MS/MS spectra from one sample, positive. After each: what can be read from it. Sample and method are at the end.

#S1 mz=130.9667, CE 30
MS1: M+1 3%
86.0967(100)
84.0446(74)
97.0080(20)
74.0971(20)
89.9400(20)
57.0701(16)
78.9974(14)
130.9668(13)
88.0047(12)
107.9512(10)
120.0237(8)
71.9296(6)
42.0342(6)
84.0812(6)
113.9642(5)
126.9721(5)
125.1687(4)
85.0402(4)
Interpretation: Formula: undetermined. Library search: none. RT 3.7 min.

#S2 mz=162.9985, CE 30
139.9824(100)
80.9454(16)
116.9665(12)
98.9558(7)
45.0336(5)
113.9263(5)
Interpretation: Likely inorganic or metal-containing ion. RT 3.7 min.

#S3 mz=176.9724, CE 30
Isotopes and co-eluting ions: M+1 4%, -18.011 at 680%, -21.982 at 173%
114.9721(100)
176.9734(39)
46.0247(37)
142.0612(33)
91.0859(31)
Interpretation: Likely inorganic or metal-containing ion. This scan alone may not settle the call. RT 3.7 min.

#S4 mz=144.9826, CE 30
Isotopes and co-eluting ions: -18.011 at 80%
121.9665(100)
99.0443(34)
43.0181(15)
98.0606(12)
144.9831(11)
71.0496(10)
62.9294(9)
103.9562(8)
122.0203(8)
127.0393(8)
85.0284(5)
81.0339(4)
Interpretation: Likely inorganic or metal-containing ion. This scan alone may not settle the call. RT 3.7 min.

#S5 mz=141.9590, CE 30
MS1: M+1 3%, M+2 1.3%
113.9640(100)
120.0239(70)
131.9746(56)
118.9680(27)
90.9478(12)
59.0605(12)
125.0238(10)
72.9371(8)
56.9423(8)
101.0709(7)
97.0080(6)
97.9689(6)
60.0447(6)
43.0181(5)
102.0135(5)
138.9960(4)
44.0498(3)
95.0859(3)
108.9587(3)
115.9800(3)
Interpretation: Likely inorganic or metal-containing ion. RT 3.7 min.

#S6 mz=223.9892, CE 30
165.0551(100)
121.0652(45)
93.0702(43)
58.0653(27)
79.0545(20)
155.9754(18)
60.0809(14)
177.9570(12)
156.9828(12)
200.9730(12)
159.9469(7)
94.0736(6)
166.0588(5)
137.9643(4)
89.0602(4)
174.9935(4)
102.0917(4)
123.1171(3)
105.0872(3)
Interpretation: Formula: undetermined. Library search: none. The spectrum may be mixed. RT 3.7 min.

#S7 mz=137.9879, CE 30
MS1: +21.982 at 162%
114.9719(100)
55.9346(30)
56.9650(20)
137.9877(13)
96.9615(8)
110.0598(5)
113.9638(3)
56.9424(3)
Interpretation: Likely inorganic or metal-containing ion. RT 3.7 min.

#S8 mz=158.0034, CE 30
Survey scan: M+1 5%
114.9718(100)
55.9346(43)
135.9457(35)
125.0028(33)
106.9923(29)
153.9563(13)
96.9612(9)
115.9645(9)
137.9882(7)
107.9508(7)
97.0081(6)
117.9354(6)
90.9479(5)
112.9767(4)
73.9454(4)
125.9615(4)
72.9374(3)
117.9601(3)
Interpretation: Likely inorganic or metal-containing ion. RT 3.7 min.

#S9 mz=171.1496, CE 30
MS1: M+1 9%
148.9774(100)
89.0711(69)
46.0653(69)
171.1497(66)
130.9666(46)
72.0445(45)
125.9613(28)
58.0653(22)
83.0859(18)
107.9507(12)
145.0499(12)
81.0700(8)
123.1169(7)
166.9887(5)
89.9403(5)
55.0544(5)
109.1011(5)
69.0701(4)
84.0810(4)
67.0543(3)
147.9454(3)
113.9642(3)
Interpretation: Tentative composition C9H19N2O+. RT 3.7 min.
Peaks:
  46.0653 C2H8N+
  55.0544 C4H7+
  58.0653 C3H8N+
  69.0701 C5H9+
  72.0445 C3H6NO+ loss of C6H13N
  81.0700 C6H9+ loss of C3H10N2O
  83.0859 C6H11+ loss of C3H8N2O
  84.0810 C5H10N+ loss of C4H9NO
  89.0711 C3H9N2O+ loss of C6H10
  109.1011 C8H13+ loss of CH6N2O
  171.1497 C9H19N2O+ (precursor)

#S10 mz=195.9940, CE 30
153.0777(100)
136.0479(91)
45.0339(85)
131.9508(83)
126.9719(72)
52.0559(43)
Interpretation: Likely inorganic or metal-containing ion. This scan alone may not settle the call. RT 3.7 min.

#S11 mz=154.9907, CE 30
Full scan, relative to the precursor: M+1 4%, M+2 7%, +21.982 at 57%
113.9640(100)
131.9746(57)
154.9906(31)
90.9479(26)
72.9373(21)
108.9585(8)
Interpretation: Likely inorganic or metal-containing ion. RT 3.7 min.

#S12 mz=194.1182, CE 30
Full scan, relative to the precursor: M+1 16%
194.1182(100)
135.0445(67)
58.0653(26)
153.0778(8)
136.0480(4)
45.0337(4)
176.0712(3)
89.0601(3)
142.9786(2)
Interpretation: Tentatively (4-carboxyphenyl)methyl-trimethylazanium, C[N+](C)(C)Cc1ccc(C(=O)O)cc1 (C11H16NO2, [M]+). RT 3.7 min.
Chance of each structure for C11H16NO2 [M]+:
  (4-carboxyphenyl)methyl-trimethylazanium, C[N+](C)(C)Cc1ccc(C(=O)O)cc1 0.55
  (3-carboxyphenyl)methyl-trimethylazanium, C[N+](C)(C)Cc1cccc(C(=O)O)c1 0.06
  not listed 0.39
Peaks:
  45.0337 C2H5O+
  58.0653 C3H8N+
  135.0445 C8H7O2+ loss of C3H9N
  194.1182 C11H16NO2+ (precursor)

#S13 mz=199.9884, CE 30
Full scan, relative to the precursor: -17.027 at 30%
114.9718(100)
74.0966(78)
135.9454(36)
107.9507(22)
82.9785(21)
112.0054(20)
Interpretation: Probably not a sample metabolite as such: iron adduct ion, FeC5H8N2O3+. This scan alone may not settle the call. RT 3.7 min.

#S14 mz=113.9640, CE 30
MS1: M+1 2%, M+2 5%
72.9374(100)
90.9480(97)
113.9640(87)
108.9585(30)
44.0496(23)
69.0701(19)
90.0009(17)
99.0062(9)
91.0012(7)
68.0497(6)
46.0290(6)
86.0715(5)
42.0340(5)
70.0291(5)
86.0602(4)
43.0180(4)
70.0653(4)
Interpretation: Probably not a sample metabolite as such: iron adduct ion, FeC2H4NO+. RT 3.7 min.

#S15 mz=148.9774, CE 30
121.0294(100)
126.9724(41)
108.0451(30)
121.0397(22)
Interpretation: Probably not a sample metabolite as such: iron adduct ion, FeC3H6N2Na+. This scan alone may not settle the call. The spectrum may be mixed. RT 3.7 min.

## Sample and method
Sample origin: Chryseobacterium timonianum
Acquired on: Thermo Orbitrap Exploris 120
Sample metadata: material: sterilized milk culture; treatment: psychrophilic isolate inoculated, 6.5 C for 10 days; group: psychrophile; strain: isolate C5; method: positive ion mode; chromatography: Reversed phase; ACQUITY UPLC HSS T3 (150 x 2.1mm,1.8um)
Data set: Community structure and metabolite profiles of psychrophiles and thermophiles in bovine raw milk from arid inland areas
